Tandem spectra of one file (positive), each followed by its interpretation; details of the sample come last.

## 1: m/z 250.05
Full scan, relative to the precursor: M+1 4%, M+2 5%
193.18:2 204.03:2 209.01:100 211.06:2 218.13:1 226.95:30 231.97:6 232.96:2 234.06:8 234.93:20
Reads as inorganic or metal-containing ion. A better scan would help confirm this. tR 8.8 min. Energy setting: 35.

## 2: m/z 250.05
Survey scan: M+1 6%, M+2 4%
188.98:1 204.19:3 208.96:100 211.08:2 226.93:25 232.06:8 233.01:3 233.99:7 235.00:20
Reads as inorganic or metal-containing ion. A better scan would help confirm this. tR 8.8 min. Energy setting: 35.

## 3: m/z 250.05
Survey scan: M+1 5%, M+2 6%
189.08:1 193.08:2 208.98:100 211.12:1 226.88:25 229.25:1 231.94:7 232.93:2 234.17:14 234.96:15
Reads as inorganic or metal-containing ion. A better scan would help confirm this. tR 8.9 min. Energy setting: 35.

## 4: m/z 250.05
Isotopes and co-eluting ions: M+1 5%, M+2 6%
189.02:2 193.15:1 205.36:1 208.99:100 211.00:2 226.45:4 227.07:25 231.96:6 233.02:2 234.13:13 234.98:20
Reads as inorganic or metal-containing ion. A better scan would help confirm this. tR 9.0 min. Energy setting: 35.

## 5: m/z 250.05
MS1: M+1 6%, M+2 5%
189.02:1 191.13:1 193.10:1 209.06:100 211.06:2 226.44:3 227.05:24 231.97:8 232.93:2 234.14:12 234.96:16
Reads as inorganic or metal-containing ion. A better scan would help confirm this. tR 9.0 min. Energy setting: 35.

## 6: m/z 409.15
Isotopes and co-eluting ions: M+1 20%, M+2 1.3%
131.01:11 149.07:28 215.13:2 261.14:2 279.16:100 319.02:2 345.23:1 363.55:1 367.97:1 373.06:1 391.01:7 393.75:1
Best ion formula, uncertain: C20H25O9+. The call may need more than this one scan. tR 9.1 min. Energy setting: 35.

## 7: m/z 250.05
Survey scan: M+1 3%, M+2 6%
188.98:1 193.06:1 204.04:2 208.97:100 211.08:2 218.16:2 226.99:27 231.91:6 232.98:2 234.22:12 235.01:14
Reads as inorganic or metal-containing ion. A better scan would help confirm this. tR 9.1 min. Energy setting: 35.

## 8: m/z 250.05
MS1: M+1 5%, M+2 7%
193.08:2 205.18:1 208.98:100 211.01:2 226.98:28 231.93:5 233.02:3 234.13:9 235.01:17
Reads as inorganic or metal-containing ion. A better scan would help confirm this. tR 9.1 min. Energy setting: 35.

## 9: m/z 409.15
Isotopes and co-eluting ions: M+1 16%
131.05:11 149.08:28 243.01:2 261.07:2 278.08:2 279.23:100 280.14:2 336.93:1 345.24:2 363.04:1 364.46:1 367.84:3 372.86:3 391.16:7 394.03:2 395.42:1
Best ion formula, uncertain: C20H25O9+. The call may need more than this one scan. tR 9.1 min. Energy setting: 35.

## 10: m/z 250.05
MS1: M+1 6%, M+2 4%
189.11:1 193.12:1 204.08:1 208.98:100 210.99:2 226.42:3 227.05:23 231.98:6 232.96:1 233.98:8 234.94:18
Reads as inorganic or metal-containing ion. A better scan would help confirm this. tR 9.1 min. Energy setting: 35.

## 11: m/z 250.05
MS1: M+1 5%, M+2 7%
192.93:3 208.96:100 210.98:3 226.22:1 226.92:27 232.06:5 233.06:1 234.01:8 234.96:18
Reads as inorganic or metal-containing ion. A better scan would help confirm this. tR 9.2 min. Energy setting: 35.

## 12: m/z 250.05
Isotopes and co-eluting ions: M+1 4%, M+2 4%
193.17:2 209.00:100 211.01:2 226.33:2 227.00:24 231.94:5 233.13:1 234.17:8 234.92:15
Reads as inorganic or metal-containing ion. A better scan would help confirm this. tR 9.2 min. Energy setting: 35.

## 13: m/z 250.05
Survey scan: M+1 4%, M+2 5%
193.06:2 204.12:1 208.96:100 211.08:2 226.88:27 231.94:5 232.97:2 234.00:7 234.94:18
Reads as inorganic or metal-containing ion. A better scan would help confirm this. tR 9.3 min. Energy setting: 35.

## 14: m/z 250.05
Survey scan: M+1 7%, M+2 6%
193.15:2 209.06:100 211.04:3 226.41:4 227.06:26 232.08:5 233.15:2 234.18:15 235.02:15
Reads as inorganic or metal-containing ion. A better scan would help confirm this. tR 9.3 min. Energy setting: 35.

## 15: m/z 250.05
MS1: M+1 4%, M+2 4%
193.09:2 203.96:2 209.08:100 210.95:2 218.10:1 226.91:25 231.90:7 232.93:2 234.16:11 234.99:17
Reads as inorganic or metal-containing ion. A better scan would help confirm this. tR 9.4 min. Energy setting: 35.

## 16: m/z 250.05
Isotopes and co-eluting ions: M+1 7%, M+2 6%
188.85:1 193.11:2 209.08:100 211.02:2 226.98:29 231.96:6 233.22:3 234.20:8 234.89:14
Reads as inorganic or metal-containing ion. A better scan would help confirm this. tR 9.4 min. Energy setting: 35.

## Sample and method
Listed for the study as a whole: Physcomitrium patens, blank sample
Mass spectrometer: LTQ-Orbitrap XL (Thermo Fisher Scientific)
This injection: organism: Physcomitrium patens; strain: Gransden; tissue: gametophore; treatment: 15N treatment
Data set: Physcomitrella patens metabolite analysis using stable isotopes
